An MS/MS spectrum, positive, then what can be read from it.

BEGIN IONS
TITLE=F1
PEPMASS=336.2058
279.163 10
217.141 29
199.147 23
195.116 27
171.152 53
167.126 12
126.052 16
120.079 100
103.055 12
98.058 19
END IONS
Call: By mass alone: 103.055 C8H7+. No formula scored well. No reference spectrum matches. Retention 4.9 min.

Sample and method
Source: Staphylococcus aureus
Instrument: impact
Method: positive polarity, MS2
Medium: RPMI + 10% LB
Strain: D592
Time: 5.25 h
Project: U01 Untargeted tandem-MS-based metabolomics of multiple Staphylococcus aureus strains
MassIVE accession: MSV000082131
